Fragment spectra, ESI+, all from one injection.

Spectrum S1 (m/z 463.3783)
83.0807 (9), 97.1013 (11, C7H13+), 119.0857 (8, C9H11+), 121.0670 (8), 135.0768 (8), 149.0944 (100, C10H13O+), 151.0812 (10), 161.0883 (6), 165.0908 (97, C10H13O2+), 166.0947 (9), 189.0880 (13), 189.1252 (7), 191.1063 (6, C12H15O2+), 203.1034 (11), 205.1221 (24, C13H17O2+), 217.1141 (7), 231.1318 (7), 289.2155 (7, C19H29O2+), 317.2494 (7), 359.2923 (6, C24H39O2+), 427.3578 (90, C29H47O2+ loss of 2 H2O), 428.3665 (25)
Interpretation: Ion C29H51O4+, likely [M+H]+ of C29H50O4; structure open. Estimated probability 0.89. tR 6.7 min.
Ranked candidates for C29H50O4 [M+H]+: Cc1c(C)c2c(c(C)c1O)CCC(C)(CCCC(C)CCCC(C)(O)CCCC(C)(C)O)O2 37%; CC1=C(C)C(=O)C(CCC(C)(O)CCCC(C)CCCC(C)CCCC(C)(C)O)=C(C)C1=O 10%; Cc1c(C)c2c(c(C)c1O)CCC(C)(CCCC(C)CC(O)CC(C)CCCC(C)(C)O)O2 9%; Cc1c(C)c2c(c(C)c1O)CC(O)C(C)(CCCC(C)CCCC(C)CCCC(C)CO)O2 (in silico) 4%; something else 40%

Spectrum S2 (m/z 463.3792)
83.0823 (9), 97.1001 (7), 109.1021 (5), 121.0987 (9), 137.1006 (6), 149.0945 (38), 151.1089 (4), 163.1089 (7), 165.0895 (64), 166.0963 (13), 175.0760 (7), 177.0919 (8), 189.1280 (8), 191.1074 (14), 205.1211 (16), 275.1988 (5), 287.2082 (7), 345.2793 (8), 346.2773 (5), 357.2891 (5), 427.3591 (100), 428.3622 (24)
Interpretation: Ion formula C29H51O4+; adduct and structure open. This scan alone may not settle the call. tR 6.7 min.

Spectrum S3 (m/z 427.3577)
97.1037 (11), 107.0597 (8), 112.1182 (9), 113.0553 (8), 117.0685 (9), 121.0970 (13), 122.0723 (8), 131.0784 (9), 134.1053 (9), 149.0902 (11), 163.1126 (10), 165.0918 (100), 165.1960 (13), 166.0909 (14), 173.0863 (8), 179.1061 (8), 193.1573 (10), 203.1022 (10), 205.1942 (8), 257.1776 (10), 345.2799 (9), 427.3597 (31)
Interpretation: Best ion formula, uncertain: C29H47O2+. tR 6.7 min.

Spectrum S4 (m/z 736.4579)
76.0213 (7, C2H6NS+), 116.0171 (3), 137.0965 (3), 142.0318 (2), 162.0207 (6, C5H8NO3S+), 165.0907 (40, C10H13O2+), 170.0270 (2), 179.0506 (15), 233.0603 (5), 308.0927 (100, C15H18NO4S+), 309.0937 (11), 310.0857 (6), 429.3696 (3)
Interpretation: Ion C39H66N3O8S+, likely [M+H]+ of C39H65N3O8S; structure open. Estimated probability 0.89. tR 6.8 min.

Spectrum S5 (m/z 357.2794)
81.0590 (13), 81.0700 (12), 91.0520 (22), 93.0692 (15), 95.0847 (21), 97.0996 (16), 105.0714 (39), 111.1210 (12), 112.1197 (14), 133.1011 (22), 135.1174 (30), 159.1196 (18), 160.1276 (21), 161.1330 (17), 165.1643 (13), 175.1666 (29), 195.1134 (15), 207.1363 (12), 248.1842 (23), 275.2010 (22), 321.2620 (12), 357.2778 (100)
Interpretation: Best ion formula, uncertain: C24H37O2+. Possibly formed in the source. tR 6.8 min.

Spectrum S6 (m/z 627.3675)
163.1464 (2, C12H19+), 164.9610 (2), 185.0909 (3), 244.1653 (4), 253.0587 (2), 253.0843 (10, C16H13O3+), 254.0849 (7), 311.2703 (3), 312.3147 (2), 358.2778 (4), 359.2943 (2, C24H39O2+), 375.2091 (2), 397.2144 (2), 397.2734 (44, C26H37O3+), 398.2695 (3), 398.2954 (3), 441.2831 (2), 450.3417 (3), 476.6858 (3), 566.3447 (2), 625.5336 (3), 627.3649 (100, precursor)
Interpretation: Ion C38H52NaO6+, likely [M+Na]+ of C38H52O6; structure open. Another ion of the same compound would help confirm this. Estimated probability 0.81. tR 6.8 min.

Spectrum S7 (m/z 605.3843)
109.0965 (4), 119.0827 (4), 133.1026 (6), 135.1134 (3), 147.1165 (3), 149.1331 (4), 161.1308 (5, C12H17+), 167.1036 (3), 185.0967 (10), 201.1650 (3), 221.1532 (3), 229.1951 (3), 231.1015 (3), 261.1882 (2), 311.2750 (4), 321.2557 (4, C24H33+), 339.2685 (12, C24H35O+), 340.2739 (5), 357.2794 (100, C24H37O2+), 358.2841 (33), 359.2878 (3), 542.3729 (3)
Interpretation: Ion C38H53O6+, likely [M+H]+ of C38H52O6; structure open. Estimated probability 0.85. tR 6.8 min.
Ranked candidates for C38H52O6 [M+H]+: COc1ccc2cc(C(C)C(=O)OC3CCC4(C)C(CCC5C4CC(O)C4(C)C(C(C)CCC(=O)O)CCC54)C3)ccc2c1 (in silico) 17%; something else 83%

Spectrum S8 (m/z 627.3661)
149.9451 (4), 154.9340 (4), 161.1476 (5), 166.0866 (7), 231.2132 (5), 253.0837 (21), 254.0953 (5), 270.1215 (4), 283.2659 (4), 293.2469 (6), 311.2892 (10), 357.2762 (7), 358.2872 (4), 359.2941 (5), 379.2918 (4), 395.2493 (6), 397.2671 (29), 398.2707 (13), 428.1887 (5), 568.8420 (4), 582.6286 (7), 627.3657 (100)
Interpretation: Best ion formula, uncertain: C38H52NaO6+. Another ion of the same compound would help confirm this. tR 6.8 min.

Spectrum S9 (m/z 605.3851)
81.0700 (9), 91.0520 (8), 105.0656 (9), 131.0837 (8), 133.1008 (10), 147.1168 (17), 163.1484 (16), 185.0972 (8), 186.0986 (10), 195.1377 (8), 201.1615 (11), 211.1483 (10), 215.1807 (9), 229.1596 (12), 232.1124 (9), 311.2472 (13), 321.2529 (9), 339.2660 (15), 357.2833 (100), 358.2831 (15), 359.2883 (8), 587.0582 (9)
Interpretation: Best ion formula, uncertain: C38H53O6+. This scan alone may not settle the call. Some main peaks are unassigned, so the spectrum may be mixed. tR 6.8 min.

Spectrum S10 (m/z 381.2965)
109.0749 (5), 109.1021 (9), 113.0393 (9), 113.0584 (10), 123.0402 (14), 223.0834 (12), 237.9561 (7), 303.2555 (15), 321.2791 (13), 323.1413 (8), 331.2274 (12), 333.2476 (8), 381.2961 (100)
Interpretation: Best ion formula, uncertain: C21H42NaO4+. This scan alone may not settle the call. tR 6.8 min.

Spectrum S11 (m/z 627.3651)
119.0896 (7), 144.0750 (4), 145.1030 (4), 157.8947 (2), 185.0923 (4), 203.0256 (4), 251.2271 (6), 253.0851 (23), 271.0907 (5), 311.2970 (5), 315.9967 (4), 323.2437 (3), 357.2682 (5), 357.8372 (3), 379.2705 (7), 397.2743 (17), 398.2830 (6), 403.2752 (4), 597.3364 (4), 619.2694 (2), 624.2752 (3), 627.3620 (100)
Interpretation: Best ion formula, uncertain: C38H52NaO6+. Another ion of the same compound would help confirm this. tR 6.8 min.

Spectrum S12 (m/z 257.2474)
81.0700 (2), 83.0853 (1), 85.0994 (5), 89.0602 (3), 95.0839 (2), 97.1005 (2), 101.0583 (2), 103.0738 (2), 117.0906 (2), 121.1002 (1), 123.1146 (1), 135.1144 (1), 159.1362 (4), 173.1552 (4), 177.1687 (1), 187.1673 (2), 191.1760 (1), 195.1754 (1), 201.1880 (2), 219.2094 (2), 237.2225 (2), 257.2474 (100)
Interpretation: Ion formula C16H33O2+; adduct and structure open. Possibly formed in the source. tR 6.9 min.

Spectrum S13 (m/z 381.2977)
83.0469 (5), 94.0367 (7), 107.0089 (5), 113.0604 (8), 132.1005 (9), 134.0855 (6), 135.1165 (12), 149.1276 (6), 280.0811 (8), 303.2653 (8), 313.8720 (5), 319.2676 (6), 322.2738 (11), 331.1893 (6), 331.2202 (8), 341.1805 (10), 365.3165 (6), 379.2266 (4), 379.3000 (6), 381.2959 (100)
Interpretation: Best ion formula, uncertain: C21H42NaO4+. This scan alone may not settle the call. tR 6.9 min.

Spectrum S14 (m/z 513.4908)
81.0688 (19, C6H9+), 83.0886 (16), 85.1007 (33, C6H13+), 95.0845 (48, C7H11+), 96.0826 (9), 97.0918 (10), 109.0993 (20), 123.1167 (23, C9H15+), 125.0833 (12), 130.0745 (8), 139.1088 (14), 165.0873 (12), 166.0774 (12), 185.0412 (10), 203.1056 (8), 211.2490 (12), 213.0488 (11), 237.1139 (7), 239.2389 (19), 257.2456 (100, C16H33O2+), 275.2563 (8, C16H35O3+), 284.9091 (11)
Interpretation: Best ion formula, uncertain: C32H65O4+. This scan alone may not settle the call. Estimated probability 0.85. tR 6.9 min.

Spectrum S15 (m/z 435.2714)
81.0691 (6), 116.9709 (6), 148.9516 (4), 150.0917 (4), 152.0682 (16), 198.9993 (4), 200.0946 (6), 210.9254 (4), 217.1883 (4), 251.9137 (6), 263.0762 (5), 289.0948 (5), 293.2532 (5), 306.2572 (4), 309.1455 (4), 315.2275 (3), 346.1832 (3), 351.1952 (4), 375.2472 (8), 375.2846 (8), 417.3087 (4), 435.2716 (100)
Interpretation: Best ion formula, uncertain: C23H40NaO6+. This scan alone may not settle the call. tR 6.9 min.

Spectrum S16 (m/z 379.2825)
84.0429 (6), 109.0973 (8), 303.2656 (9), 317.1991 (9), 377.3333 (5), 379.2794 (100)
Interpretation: Best ion formula, uncertain: C21H40NaO4+. tR 6.9 min.

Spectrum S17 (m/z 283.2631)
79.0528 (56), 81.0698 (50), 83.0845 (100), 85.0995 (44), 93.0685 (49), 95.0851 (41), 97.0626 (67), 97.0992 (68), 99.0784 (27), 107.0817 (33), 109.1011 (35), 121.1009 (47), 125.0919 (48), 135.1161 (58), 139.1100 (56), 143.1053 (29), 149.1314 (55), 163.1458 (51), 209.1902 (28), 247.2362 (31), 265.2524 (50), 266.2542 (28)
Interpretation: Ion formula C18H35O2+; adduct and structure open. tR 7.0 min.

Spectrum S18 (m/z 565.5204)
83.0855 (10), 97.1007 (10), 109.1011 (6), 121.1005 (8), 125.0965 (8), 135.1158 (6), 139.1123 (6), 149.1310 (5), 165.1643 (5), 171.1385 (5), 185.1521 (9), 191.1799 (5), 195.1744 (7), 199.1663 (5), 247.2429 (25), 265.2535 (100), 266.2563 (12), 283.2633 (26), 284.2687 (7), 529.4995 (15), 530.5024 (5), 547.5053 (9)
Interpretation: Ion formula C36H69O4+; adduct and structure open. tR 7.0 min.

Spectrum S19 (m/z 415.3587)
111.1143 (5), 113.0980 (7), 123.0766 (12), 125.1362 (7), 131.0788 (4), 141.1680 (6), 147.1154 (5, C11H15+), 147.9778 (5), 151.0744 (100, C9H11O2+), 152.0811 (16), 159.1152 (4, C12H15+), 161.1264 (9), 162.8080 (4), 165.0903 (6, C10H13O2+), 175.0725 (5), 176.0788 (7), 191.1013 (15), 192.1109 (7), 192.8751 (4), 205.1209 (5, C13H17O2+), 273.2260 (11), 274.2220 (15)
Interpretation: Best ion formula, uncertain: C28H47O2+. This scan alone may not settle the call. Estimated probability 0.81. tR 7.2 min.
Ranked candidates for C28H46O2 [M+H]+: dehydro-gamma-tocopherol, Cc1c(O)cc2c(c1C)OC(C)(CCCC(C)CCCC(C)CCCC(C)C)C=C2 10%; CC(=CCCC1(C)CCc2cc(O)c(C)c(C)c2O1)CCCC(C)CCCC(C)C 6%; CC(C)=CCCC(C)CCCC(C)CCCC1(C)CCc2cc(O)c(C)c(C)c2O1 6%; CC(=CCCC(C)CCCC1(C)CCc2c(C)c(O)cc(C)c2O1)CCCC(C)C 4%; CC(=CCCC(C)CCCC1(C)CCc2cc(O)c(C)c(C)c2O1)CCCC(C)C 4%; something else 70%

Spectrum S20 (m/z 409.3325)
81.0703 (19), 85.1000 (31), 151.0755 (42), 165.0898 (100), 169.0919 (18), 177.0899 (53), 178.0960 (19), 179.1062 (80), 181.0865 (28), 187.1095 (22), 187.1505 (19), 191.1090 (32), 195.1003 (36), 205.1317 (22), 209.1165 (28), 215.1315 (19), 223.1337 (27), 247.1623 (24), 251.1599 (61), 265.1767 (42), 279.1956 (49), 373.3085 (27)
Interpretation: Precursor loses 2 H2O to 373.3085. Low-mass fragments fit 85.1000 C6H13+, 81.0703 C6H9+. No formula scored well. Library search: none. tR 7.2 min.

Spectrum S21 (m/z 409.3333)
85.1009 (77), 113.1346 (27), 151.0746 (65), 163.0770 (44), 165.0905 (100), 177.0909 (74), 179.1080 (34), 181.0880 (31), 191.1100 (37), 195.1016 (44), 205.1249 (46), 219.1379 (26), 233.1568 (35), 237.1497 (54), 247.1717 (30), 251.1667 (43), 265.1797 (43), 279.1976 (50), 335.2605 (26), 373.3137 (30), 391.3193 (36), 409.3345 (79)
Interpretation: Precursor loses H2O to 391.3193. Formula candidates: C25H45O4+ 0.59. Top candidate: [M+H]+ of C25H44O4. Assuming C25H45O4+: main product ions: 391.3193 C25H43O3+, 265.1797 C16H25O3+, 219.1379 C14H19O2+, 195.1016 C11H15O3+, 177.0909 C11H13O2+, 165.0905 C10H13O2+, 151.0746 C9H11O2+, 85.1009 C6H13+. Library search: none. tR 7.2 min.

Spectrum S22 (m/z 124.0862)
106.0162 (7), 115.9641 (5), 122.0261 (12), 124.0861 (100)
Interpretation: Best ion formula, uncertain: C6H10N3+. This scan alone may not settle the call. tR 7.3 min.

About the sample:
Organism or sample type: Homo sapiens
MS platform: maXis
Study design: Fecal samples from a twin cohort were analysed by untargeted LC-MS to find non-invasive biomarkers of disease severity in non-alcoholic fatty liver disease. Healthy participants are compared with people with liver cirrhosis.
Material: feces
Method: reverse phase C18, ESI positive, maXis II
Extract: methanol-water (1:1)
Clinical group: healthy
Data set: twin study
Repository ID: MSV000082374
